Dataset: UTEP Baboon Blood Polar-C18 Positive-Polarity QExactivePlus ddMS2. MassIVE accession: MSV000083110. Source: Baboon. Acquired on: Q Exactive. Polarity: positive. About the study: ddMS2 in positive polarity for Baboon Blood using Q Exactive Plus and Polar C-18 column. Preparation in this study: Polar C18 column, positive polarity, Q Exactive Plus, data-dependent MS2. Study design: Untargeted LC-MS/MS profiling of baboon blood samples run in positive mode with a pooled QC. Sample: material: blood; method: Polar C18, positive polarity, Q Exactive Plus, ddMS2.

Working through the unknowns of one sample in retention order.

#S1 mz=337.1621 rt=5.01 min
STRONG: 221.1150 [C11H18NaO3+]	337.1623 [C16H26NaO6+ precursor]
WEAK: 55.0545 [C4H7+]	57.0702 [C4H9+]	59.0494 [C3H7O+]	67.0543 [C5H7+]	69.0699 [C5H9+]	81.0699 [C6H9+]	83.0854 [C6H11+]	87.0805 [C5H11O+]	89.0596 [C4H9O2+]	95.0856 [C7H11+]	101.0599 [C5H9O2+]	101.0962 [C6H13O+]	111.0440 [C6H7O2+]	117.0546 [C5H9O3+]	121.1011 [C9H13+]	129.0546 [C6H9O3+]	133.1014 [C10H13+]	159.1379 [C9H19O2+]	222.1186	257.2252	276.1295	277.1411 [C14H22NaO4+ loss of C2H4O2]	277.1747	279.1562 [C14H24NaO4+ loss of C2H2O2]	285.1363	319.1892
Call: Ion formula probably C16H26NaO6+. Estimated probability 0.62.

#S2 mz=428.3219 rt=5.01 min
STRONG: 55.0546 [C4H7+]	57.0702 [C4H9+]	59.0494 [C3H7O+]	87.0805 [C5H11O+]	89.0597 [C4H9O2+]	101.0961 [C6H13O+]	103.0754 [C5H11O2+]	115.1118 [C7H15O+]	131.1067 [C7H15O2+]	133.0860 [C6H13O3+]	145.1223 [C8H17O2+]	147.1016 [C7H15O3+]	159.1380 [C9H19O2+]	191.1277 [C9H19O4+]	203.1643 [C11H23O3+]	269.1364	367.1719	411.2953 [C20H43O8+ loss of NH3]
WEAK: 83.0856 [C6H11+]	87.0441 [C4H7O2+]	117.0910 [C6H13O2+]	142.1225	177.1122 [C8H17O4+]	189.1482 [C10H21O3+]	209.1172 [C12H17O3+]	251.1260	313.1628	409.2613
Call: Ion C20H46NO8+, likely [M+NH4]+ of C20H42O8; structure open. Estimated probability 0.89.

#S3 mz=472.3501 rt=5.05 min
STRONG: 55.0546 [C4H7+]	57.0702 [C4H9+]	59.0494 [C3H7O+]	87.0805 [C5H11O+]	89.0598 [C4H9O2+]	101.0962 [C6H13O+]	103.0755 [C5H11O2+]	131.1066 [C7H15O2+]	133.0861 [C6H13O3+]	140.0683	145.1223 [C8H17O2+]	147.1015 [C7H15O3+]	159.1380 [C9H19O2+]	177.1125 [C8H17O4+]	203.1645 [C11H23O3+]	431.2769	432.2798	455.3223 [C22H47O9+ loss of NH3]
WEAK: 83.0856 [C6H11+]	87.0441 [C4H7O2+]	101.0596 [C5H9O2+]	115.1118 [C7H15O+]	117.0911 [C6H13O2+]	142.1228	189.1488 [C10H21O3+]	191.1282 [C9H19O4+]	263.1645	411.2729
Call: Ion C22H50NO9+, likely [M+NH4]+ of C22H46O9; structure open. Class: Organooxygen compounds. Estimated probability 0.92.

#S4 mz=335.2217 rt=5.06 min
STRONG: 55.0182 [C3H3O+]	67.0544 [C5H7+]	69.0700 [C5H9+]	71.0857 [C5H11+]	81.0700 [C6H9+]	91.0542 [C7H7+]	93.0701 [C7H9+]	95.0856 [C7H11+]	99.0806 [C6H11O+]	105.0699 [C8H9+]	107.0856 [C8H11+]	117.0699 [C9H9+]	131.0856 [C10H11+]	139.1119 [C9H15O+]	157.1013 [C12H13+]	159.0658 [C7H11O4+]	159.1168 [C12H15+]	161.0961 [C11H13O+]	183.1176 [C14H15+]	185.0960	201.1278 [C14H17O+]	203.1068 [C13H15O2+]	219.1383 [C14H19O2+]	257.1385	275.2124	299.2008 [C20H27O2+ loss of 2 H2O]	317.2111 [C20H29O3+ loss of H2O]	335.2220 [C20H31O4+ precursor]
Call: Ion formula C20H31O4+; adduct and structure open. Estimated probability 1.00.
Possible structures for C20H32O5 [M+H-H2O]+ (probability): 15-keto-PGF2alpha (LMFA03010026), CCCCCC(=O)C=CC1C(O)CC(O)C1CC=CCCCC(=O)O (0.20); not listed (0.80)

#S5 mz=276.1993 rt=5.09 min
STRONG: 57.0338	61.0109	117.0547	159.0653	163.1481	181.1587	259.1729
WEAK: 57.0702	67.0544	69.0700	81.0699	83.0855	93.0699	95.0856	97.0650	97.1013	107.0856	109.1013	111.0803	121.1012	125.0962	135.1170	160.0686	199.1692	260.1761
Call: Neutral losses: NH3 to 259.1729. Fragments with one fitting formula: 97.1013 C7H13+, 83.0855 C6H11+, 57.0338 C3H5O+. Formula: undetermined. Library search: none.

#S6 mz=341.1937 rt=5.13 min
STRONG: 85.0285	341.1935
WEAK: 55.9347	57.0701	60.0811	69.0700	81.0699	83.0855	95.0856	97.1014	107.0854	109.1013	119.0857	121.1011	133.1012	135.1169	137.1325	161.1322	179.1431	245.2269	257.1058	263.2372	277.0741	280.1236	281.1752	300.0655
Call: Fragments with one fitting formula: 161.1322 C12H17+, 133.1012 C10H13+, 119.0857 C9H11+, 109.1013 C8H13+, 97.1014 C7H13+, 95.0856 C7H11+, 85.0285 C4H5O2+, 83.0855 C6H11+, 81.0699 C6H9+, 69.0700 C5H9+, 60.0811 C3H10N+. Possible markers: 85.0285 (the acylcarnitine marker). Formula: undetermined. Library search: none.

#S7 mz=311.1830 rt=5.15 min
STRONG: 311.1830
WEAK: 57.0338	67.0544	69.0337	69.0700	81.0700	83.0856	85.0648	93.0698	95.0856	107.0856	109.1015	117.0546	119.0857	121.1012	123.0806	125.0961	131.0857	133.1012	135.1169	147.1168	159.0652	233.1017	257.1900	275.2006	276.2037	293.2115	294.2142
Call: Fragments with one fitting formula: 147.1168 C11H15+, 135.1169 C10H15+, 133.1012 C10H13+, 131.0857 C10H11+, 125.0961 C8H13O+, 121.1012 C9H13+, 119.0857 C9H11+, 117.0546 C5H9O3+, 109.1015 C8H13+, 107.0856 C8H11+, 95.0856 C7H11+, 93.0698 C7H9+, 85.0648 C5H9O+, 83.0856 C6H11+, 81.0700 C6H9+, 69.0700 C5H9+, 69.0337 C4H5O+, 67.0544 C5H7+, 57.0338 C3H5O+. Formula: undetermined. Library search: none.

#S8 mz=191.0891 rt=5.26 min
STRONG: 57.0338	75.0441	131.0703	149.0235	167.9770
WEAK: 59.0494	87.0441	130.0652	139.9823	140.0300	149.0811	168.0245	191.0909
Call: Fragments with one fitting formula: 149.0811 C6H13O4+. Formula: undetermined. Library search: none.
